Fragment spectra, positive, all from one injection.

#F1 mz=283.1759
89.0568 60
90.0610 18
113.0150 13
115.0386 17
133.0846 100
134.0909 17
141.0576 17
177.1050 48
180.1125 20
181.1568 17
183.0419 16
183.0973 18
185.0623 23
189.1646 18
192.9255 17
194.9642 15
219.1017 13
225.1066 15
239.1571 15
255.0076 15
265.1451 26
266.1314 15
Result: Composition C12H27O7+; not identified further. A better scan would help confirm this. RT 93 s.

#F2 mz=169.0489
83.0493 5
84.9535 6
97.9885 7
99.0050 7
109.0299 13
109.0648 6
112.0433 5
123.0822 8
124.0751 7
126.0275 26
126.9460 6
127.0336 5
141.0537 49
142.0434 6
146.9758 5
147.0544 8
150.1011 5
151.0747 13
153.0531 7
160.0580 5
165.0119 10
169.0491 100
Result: Tentative composition C8H9O4+. RT 78 s.

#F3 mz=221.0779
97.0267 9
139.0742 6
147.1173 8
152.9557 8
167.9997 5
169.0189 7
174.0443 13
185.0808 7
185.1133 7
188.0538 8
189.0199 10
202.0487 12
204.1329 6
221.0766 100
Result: Tentative composition C10H14NaO4+. A better scan would help confirm this. RT 99 s.

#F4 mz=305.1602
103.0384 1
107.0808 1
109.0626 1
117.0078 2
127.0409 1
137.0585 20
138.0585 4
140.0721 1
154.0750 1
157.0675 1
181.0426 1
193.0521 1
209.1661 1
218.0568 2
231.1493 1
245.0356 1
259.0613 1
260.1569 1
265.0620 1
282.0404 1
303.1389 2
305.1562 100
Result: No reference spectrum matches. Formula: undetermined. By mass alone: 107.0808 C3H11N2O2+, 103.0384 C4H7O3+. RT 92 s.

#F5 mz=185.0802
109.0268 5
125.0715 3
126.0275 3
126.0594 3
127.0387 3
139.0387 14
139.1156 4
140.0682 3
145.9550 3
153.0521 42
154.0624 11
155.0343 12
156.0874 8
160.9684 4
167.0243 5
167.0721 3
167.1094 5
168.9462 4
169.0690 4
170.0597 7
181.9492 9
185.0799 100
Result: Tentative composition C9H13O4+. RT 92 s.

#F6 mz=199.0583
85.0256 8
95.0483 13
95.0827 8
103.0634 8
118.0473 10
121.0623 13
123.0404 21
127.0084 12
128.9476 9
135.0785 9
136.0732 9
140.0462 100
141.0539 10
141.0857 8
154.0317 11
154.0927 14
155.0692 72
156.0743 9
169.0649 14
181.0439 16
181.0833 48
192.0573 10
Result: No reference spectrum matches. Formula: undetermined. By mass alone: 155.0692 C8H11O3+, 141.0539 C7H9O3+, 95.0483 C6H7O+. RT 58 s.

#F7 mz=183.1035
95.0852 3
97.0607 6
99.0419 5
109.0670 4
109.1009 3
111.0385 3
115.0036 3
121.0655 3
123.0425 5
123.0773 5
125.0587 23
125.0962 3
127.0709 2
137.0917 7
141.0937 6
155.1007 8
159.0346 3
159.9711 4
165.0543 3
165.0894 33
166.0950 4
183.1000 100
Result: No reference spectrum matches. Formula: undetermined. RT 79 s.

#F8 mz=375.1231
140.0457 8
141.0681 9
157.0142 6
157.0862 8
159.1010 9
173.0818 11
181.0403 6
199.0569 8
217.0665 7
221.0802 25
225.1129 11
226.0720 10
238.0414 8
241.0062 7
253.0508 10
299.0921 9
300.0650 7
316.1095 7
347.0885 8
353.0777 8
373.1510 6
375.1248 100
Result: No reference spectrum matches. Formula: undetermined. Precursor loses C2H4 to 347.0885. By mass alone: 159.1010 C8H15O3+, 141.0681 C11H9+. RT 62 s.

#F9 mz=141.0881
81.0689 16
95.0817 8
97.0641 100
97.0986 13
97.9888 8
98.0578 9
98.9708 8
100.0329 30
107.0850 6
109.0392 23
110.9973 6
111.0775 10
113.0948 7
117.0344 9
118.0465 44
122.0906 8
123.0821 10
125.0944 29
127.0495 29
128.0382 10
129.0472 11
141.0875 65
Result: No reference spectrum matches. Formula: undetermined. Precursor loses CH2O to 111.0775, CO2 to 97.0986. By mass alone: 97.0641 C6H9O+, 81.0689 C6H9+. RT 56 s.

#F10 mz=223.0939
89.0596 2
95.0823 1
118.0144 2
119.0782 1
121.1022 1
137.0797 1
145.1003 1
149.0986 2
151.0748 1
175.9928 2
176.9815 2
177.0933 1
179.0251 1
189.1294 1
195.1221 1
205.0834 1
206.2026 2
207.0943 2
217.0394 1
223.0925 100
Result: Tentative composition C10H16NaO4+. A better scan would help confirm this. RT 72 s.

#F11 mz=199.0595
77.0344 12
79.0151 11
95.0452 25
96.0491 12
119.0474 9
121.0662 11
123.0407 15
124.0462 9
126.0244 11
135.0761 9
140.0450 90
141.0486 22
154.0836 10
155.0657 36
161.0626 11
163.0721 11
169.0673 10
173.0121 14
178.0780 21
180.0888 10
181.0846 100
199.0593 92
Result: Tentative composition C9H11O5+. Some main peaks are unassigned, so the spectrum may be mixed. RT 59 s.

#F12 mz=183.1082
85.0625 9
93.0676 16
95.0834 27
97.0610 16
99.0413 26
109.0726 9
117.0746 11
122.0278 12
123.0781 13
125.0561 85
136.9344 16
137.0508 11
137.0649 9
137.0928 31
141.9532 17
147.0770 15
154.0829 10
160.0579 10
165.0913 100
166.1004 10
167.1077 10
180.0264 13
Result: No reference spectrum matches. Formula: undetermined. RT 77 s.

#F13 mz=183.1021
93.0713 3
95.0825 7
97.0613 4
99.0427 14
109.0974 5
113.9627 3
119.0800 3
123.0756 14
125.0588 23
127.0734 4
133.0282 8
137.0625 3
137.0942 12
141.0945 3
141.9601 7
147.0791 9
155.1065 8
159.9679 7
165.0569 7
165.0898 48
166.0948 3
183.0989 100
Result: Composition C10H15O3+; not identified further. A better scan would help confirm this. Confidence 0.97. RT 80 s.
Peaks:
  99.0427 C5H7O2+
  125.0588 C7H9O2+
  137.0942 C9H13O+
  147.0791 C10H11O+
  155.1065 C9H15O2+
  165.0898 C10H13O2+
  183.0989 C10H15O3+ (precursor)

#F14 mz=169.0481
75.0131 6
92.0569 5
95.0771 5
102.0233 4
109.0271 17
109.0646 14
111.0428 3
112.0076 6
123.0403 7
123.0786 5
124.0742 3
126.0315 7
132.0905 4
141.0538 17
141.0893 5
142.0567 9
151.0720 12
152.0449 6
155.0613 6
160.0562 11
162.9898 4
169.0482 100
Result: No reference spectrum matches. Formula: undetermined. Precursor loses C2H4O2 to 109.0271. By mass alone: 141.0538 C7H9O3+, 109.0646 C7H9O+. RT 76 s.

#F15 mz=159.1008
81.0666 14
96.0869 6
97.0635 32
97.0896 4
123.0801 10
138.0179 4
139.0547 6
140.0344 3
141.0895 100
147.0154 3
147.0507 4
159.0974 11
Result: Likely formula C8H14O3 ([M+H]+, ion C8H15O3+). A better scan would help confirm this. Confidence 0.76. RT 62 s.
Peaks:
  97.0635 C6H9O+
  123.0801 C8H11O+
  141.0895 C8H13O2+

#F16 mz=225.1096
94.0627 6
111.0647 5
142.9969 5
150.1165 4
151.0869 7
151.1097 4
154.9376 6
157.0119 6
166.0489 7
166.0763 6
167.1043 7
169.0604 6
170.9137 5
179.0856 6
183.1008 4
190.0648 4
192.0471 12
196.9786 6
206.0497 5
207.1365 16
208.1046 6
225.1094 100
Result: Tentative composition C10H18NaO4+. A better scan would help confirm this. RT 62 s.

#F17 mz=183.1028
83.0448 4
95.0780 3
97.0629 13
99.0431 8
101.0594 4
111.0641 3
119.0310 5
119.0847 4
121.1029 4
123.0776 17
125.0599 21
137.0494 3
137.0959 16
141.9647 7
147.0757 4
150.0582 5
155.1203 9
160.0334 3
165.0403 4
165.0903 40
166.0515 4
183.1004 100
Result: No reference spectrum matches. Formula: undetermined. Precursor loses H2O to 165.0903, CH2O2 to 137.0959. By mass alone: 165.0903 C10H13O2+, 119.0847 C9H11+, 101.0594 C5H9O2+. RT 81 s.

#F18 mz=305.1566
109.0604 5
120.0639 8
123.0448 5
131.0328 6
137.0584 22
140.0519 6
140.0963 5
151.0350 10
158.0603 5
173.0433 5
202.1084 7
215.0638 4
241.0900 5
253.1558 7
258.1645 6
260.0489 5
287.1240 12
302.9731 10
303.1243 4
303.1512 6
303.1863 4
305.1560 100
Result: Composition C12H26NaO7+; not identified further. This ion alone may not settle the call. RT 76 s.

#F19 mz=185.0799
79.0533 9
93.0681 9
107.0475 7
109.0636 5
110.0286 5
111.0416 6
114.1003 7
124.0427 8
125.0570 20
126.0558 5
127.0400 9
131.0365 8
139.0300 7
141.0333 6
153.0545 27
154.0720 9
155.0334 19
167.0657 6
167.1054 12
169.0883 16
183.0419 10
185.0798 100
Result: Composition C9H13O4+; not identified further. A better scan would help confirm this. RT 91 s.

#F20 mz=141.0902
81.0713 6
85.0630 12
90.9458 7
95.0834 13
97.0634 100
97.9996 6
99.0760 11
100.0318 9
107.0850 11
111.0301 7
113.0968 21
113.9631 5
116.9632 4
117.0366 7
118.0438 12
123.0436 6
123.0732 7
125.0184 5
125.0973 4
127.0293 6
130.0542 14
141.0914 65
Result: Composition C8H13O2+; not identified further. A better scan would help confirm this. Confidence 0.94. RT 58 s.
Peaks:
  97.0634 C6H9O+
  141.0914 C8H13O2+ (precursor)

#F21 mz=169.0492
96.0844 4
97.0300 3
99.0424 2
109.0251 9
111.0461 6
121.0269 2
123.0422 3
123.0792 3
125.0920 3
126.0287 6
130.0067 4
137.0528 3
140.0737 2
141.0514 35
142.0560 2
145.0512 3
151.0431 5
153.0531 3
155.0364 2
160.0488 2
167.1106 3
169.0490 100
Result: Likely formula C8H8O4 ([M+H]+, ion C8H9O4+). RT 79 s.

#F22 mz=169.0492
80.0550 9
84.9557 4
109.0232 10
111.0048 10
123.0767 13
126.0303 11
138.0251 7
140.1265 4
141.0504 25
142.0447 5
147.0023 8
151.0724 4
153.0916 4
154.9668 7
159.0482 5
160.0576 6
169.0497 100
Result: Tentative composition C8H9O4+. RT 77 s.
